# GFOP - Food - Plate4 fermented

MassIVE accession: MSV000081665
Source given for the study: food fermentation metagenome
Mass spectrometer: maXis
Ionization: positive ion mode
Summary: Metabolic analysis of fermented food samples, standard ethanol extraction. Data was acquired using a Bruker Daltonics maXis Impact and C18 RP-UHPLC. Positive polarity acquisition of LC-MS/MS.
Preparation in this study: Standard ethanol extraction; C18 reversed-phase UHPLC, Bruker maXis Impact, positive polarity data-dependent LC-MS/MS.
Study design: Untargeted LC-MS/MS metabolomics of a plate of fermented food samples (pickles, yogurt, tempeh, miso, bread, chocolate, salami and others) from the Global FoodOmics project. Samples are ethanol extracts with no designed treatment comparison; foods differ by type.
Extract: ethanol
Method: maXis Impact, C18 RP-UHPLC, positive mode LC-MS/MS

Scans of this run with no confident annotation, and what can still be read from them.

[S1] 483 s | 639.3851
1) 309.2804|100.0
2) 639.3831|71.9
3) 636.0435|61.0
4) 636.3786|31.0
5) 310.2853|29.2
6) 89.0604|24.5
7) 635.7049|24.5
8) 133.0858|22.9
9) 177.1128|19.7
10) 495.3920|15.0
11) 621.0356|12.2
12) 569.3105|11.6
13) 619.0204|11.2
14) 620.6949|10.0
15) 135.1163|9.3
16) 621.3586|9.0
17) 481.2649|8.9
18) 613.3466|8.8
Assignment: By mass alone: 89.0604 C4H9O2+. Often a marker: 89.0604 (polyethylene glycol unit); isomers are possible.

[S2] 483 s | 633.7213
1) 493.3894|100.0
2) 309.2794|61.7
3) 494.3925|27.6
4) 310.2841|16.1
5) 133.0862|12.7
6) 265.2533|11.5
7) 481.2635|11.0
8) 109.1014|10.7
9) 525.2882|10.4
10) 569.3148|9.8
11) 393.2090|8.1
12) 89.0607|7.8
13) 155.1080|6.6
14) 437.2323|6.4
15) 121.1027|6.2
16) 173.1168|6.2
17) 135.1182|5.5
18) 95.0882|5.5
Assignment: By mass alone: 109.1014 C8H13+.

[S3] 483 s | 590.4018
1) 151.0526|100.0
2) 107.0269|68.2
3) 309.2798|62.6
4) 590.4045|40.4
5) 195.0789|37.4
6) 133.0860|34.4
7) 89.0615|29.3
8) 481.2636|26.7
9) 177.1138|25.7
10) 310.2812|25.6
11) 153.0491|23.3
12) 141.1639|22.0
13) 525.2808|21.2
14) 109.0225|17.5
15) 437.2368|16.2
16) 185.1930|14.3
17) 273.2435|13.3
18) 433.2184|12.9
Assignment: By mass alone: 141.1639 C10H21+.

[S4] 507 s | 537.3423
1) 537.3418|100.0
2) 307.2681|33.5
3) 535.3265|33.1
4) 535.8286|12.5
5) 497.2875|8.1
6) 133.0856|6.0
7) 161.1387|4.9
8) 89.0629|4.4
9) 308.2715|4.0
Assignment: Ion formula probably C30H49O8+.

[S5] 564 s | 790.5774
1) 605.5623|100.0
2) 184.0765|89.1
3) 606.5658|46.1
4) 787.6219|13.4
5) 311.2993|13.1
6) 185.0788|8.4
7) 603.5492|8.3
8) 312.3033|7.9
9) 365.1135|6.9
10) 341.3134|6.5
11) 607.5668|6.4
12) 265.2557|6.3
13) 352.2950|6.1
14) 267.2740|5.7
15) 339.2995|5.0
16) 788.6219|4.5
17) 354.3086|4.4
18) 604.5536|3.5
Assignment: Ion formula probably C46H81NO7P+. This spectrum alone may not be enough to confirm it.

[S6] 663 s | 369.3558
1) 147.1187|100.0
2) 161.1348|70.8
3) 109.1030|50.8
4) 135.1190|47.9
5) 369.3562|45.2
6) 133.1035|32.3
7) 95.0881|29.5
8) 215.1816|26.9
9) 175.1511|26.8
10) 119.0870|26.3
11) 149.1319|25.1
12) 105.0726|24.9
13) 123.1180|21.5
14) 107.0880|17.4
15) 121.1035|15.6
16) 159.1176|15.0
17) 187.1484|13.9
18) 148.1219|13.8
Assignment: By mass alone: 159.1176 C12H15+.

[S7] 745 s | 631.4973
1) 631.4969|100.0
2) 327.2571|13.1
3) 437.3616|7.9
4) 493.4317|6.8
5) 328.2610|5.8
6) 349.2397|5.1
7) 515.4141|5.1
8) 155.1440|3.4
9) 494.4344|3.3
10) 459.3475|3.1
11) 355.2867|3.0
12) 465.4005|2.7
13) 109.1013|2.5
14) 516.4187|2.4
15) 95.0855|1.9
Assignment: By mass alone: 109.1013 C8H13+, 95.0855 C7H11+.
